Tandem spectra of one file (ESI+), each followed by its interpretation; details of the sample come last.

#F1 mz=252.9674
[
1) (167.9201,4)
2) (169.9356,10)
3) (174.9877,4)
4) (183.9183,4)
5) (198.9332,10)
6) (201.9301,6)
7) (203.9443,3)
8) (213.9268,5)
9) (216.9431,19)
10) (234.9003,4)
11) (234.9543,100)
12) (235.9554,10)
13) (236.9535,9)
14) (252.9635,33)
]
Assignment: Reads as inorganic or metal-containing ion. Estimated probability 0.80. It comes off at 0.2 min.

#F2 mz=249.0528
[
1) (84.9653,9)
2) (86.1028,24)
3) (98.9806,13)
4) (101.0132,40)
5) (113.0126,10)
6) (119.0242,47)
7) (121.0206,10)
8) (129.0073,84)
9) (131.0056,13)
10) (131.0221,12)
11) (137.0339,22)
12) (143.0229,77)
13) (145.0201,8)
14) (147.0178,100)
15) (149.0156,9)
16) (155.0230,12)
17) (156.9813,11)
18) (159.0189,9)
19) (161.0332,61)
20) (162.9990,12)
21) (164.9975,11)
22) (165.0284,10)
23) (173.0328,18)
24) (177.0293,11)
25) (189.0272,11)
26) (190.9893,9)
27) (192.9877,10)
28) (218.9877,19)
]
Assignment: Likely calcium adduct ion: CaC11H14N2Cl+. Estimated probability 0.58. It comes off at 0.4 min.

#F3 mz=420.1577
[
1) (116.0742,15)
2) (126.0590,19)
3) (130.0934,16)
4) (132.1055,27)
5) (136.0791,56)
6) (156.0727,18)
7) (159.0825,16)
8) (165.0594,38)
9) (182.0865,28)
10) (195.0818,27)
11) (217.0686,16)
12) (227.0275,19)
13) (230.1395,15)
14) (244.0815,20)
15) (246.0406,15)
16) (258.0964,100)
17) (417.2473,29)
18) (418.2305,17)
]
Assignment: Formula candidates: C21H21F3N3O3+ 0.51; C21H24F2N3O2S+ 0.49. The first would be C21H20F3N3O3 as [M+H]+. Assuming C21H21F3N3O3+: main product ions: 246.0406 C10H7F3NO3+, 136.0791 C5H11FNO2+. It comes off at 0.6 min.

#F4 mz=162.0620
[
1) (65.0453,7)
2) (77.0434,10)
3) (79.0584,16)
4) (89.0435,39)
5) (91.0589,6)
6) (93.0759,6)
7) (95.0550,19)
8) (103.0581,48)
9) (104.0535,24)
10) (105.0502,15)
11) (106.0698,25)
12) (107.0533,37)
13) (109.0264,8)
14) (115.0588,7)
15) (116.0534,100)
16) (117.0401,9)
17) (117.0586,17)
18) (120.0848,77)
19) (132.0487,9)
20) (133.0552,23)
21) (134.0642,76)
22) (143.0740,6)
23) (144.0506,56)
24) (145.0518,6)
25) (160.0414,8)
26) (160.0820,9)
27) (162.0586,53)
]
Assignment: Likely formula C6H11NO2S ([M+H]+, ion C6H12NO2S+). Estimated probability 0.85. It comes off at 0.9 min.
Assigned peaks: m/z 77.0434 C3H9S+; m/z 89.0435 C4H9S+; m/z 91.0589 C4H11S+; m/z 103.0581 C5H11S+; m/z 104.0535 C4H10NS+; m/z 106.0698 C4H12NS+; m/z 107.0533 C4H11OS+; m/z 116.0534 C5H10NS+; m/z 132.0487 C5H10NOS+; m/z 134.0642 C5H12NOS+; m/z 162.0586 C6H12NO2S+ (precursor)

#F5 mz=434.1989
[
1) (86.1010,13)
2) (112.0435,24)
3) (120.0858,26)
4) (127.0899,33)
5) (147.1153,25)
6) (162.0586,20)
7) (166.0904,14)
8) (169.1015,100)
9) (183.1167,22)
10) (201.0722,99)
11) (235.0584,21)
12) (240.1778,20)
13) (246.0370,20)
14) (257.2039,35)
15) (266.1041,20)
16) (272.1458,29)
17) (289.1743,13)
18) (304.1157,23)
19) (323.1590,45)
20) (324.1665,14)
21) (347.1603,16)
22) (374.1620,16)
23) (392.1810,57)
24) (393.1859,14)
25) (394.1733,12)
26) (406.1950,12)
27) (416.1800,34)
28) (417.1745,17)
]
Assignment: Mass differences fit NH3 to 417.1745, C6H10O5 to 272.1458. It comes off at 0.9 min.

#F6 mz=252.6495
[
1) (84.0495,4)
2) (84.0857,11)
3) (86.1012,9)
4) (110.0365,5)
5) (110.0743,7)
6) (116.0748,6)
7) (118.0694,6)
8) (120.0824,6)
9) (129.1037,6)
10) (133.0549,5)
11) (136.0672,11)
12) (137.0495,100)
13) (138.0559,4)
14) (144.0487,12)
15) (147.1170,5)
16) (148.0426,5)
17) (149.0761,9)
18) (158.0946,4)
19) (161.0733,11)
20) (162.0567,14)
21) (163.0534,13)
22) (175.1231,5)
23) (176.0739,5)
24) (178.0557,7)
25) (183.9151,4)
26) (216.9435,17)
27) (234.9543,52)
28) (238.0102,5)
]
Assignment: Reads as inorganic or metal-containing ion. This scan alone may not settle the call. Estimated probability 0.73. It comes off at 1.0 min.

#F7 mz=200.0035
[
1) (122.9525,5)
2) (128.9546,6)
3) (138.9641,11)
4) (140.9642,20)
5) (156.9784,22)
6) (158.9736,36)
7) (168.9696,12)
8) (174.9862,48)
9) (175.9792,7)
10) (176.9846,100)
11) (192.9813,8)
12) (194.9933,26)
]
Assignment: Reads as inorganic or metal-containing ion. Estimated probability 0.80. It comes off at 1.5 min.

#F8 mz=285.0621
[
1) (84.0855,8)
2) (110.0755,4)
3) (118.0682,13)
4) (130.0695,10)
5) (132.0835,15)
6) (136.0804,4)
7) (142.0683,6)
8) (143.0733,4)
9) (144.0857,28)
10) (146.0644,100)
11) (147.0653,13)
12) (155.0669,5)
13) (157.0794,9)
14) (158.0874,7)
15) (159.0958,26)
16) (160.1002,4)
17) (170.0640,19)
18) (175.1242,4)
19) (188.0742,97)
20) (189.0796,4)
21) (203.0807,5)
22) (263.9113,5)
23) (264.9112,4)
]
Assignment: Ion formula probably C11H14N2O5P+. This scan alone may not settle the call. Some main peaks are unassigned, so the spectrum may be mixed. It comes off at 1.5 min.

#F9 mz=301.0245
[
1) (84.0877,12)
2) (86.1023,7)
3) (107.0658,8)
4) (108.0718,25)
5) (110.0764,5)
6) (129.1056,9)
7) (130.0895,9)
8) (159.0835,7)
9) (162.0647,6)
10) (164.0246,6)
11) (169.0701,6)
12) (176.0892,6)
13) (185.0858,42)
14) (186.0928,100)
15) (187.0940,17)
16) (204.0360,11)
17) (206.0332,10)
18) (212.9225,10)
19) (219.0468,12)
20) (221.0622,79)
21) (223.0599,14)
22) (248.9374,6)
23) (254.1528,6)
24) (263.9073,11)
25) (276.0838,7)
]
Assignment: Formula candidates: C12H14ClN2OS2+ 0.53. The first would be C12H13ClN2OS2 as [M+H]+. Assuming C12H14ClN2OS2+: assigned ions: 186.0928 C12H12NO+, 169.0701 C9H13OS+. It comes off at 1.8 min.

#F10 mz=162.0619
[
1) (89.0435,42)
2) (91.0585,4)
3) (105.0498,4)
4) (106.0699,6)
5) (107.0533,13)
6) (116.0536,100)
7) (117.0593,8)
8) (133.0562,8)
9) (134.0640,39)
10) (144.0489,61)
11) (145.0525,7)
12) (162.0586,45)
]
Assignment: Likely formula C6H11NO2S ([M+H]+, ion C6H12NO2S+). Estimated probability 0.83. It comes off at 2.8 min.
Assigned peaks: m/z 89.0435 C4H9S+; m/z 106.0699 C4H12NS+; m/z 107.0533 C4H11OS+; m/z 116.0536 C5H10NS+; m/z 134.0640 C5H12NOS+; m/z 144.0489 C6H10NOS+; m/z 162.0586 C6H12NO2S+ (precursor)

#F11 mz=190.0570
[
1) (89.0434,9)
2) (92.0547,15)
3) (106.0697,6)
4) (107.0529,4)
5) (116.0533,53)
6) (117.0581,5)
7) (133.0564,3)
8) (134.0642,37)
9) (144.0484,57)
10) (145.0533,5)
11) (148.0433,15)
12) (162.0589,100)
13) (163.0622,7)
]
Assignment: Likely aluminium adduct ion: AlC10H11O2+. Estimated probability 0.58. It comes off at 2.8 min.

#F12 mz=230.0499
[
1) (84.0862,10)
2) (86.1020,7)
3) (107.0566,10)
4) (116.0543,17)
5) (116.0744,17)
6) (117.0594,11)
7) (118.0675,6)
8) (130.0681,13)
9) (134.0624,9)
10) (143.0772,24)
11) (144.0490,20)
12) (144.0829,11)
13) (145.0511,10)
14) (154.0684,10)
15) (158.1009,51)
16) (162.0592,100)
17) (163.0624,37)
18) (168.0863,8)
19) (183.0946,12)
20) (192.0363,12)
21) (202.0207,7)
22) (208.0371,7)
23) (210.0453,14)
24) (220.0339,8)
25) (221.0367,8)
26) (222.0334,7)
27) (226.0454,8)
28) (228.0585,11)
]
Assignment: Mass differences fit HF to 210.0453, C3H2O3 to 144.0490. It comes off at 2.9 min.

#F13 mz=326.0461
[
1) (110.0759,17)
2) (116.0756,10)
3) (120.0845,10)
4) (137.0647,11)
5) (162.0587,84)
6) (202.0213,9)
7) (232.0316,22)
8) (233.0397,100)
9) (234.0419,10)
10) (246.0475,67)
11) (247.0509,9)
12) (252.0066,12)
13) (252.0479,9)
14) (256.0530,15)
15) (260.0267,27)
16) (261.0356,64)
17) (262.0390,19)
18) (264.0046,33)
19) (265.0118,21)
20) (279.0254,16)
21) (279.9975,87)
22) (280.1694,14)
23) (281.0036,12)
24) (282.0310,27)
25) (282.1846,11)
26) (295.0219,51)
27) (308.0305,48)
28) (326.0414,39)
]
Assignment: Reads as metal adduct ion. Estimated probability 0.67. It comes off at 2.9 min.

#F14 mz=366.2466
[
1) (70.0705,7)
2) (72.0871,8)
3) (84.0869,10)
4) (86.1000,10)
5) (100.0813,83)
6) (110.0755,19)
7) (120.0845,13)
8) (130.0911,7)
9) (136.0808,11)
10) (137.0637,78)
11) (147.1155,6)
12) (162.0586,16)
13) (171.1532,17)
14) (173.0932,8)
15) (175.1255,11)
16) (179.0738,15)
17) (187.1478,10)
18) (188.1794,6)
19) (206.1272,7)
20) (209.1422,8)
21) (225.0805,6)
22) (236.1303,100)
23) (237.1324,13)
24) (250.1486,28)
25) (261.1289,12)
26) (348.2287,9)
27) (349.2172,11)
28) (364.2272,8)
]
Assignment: Unassigned. It comes off at 3.0 min.

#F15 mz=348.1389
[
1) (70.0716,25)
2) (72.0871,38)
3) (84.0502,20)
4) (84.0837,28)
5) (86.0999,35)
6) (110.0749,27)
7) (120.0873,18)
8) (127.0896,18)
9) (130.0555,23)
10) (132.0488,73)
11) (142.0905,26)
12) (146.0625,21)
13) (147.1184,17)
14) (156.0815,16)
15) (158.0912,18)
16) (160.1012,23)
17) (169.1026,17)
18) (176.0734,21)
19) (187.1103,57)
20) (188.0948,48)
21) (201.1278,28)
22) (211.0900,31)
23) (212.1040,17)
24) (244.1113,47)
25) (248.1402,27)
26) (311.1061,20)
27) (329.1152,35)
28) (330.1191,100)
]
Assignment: Likely calcium adduct ion: CaC13H28N2O4S+. Estimated probability 0.51. It comes off at 3.1 min.

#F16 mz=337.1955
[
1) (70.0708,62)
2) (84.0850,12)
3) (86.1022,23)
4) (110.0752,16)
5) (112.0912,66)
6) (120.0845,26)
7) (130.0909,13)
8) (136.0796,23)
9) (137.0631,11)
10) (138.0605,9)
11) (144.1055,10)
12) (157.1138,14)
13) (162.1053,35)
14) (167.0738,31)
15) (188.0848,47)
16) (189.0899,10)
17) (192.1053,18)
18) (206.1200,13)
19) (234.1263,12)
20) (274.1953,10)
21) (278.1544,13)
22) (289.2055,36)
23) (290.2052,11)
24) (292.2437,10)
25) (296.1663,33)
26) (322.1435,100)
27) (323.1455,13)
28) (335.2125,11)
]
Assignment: Likely calcium adduct ion: CaC14H35NO3S+. Estimated probability 0.59. It comes off at 3.1 min.

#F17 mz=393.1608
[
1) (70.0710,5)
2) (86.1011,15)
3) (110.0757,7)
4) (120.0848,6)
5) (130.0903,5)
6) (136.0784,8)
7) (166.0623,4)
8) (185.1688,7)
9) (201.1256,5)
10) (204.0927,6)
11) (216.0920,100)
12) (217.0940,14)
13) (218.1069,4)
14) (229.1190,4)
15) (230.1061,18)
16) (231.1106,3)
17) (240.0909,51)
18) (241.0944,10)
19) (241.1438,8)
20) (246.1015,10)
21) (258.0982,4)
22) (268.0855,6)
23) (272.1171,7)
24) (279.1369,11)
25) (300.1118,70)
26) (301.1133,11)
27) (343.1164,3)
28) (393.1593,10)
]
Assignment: Formula candidates: C18H25N4O4S+ 0.19. It comes off at 3.2 min.

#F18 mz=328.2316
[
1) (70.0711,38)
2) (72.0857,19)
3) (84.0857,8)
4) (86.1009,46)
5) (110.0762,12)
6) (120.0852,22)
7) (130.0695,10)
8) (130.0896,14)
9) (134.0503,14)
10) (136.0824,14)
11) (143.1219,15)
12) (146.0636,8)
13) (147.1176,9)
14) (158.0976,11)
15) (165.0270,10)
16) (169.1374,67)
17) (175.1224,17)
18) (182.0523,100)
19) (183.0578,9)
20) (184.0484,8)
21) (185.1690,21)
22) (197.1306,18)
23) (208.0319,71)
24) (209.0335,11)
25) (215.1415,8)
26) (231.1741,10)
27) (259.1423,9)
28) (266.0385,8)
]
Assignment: Unknown. It comes off at 3.2 min.

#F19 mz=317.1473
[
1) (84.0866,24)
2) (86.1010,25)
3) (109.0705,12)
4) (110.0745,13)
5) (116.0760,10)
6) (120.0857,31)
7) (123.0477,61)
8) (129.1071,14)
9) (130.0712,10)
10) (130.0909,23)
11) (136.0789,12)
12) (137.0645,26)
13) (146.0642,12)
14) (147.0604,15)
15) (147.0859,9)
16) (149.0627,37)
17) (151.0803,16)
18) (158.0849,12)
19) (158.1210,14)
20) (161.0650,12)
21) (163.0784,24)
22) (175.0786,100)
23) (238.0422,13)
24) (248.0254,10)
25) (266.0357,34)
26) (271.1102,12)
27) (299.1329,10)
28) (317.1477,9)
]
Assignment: Ion formula probably C15H22N2NaO4+. This ion alone may not settle the call. Some main peaks are unassigned, so the spectrum may be mixed. It comes off at 3.2 min.

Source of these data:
Organism or sample type: Mus musculus
Instrument: impact
Preparation in this study: Frozen fecal pellets extracted with 50% methanol; reverse-phase C18 LC-MS on a Bruker maXis Impact QTOF, ESI positive mode.
This injection: time: day 0 post-infection; health: healthy; treatment: uninfected control; material: feces; latitude and longitude as deposited: 32.84 N, 117.26 W; infection phase: pre; extract: 50% methanol; method: LC-MS C18 positive ESI, maXis Impact
Accession: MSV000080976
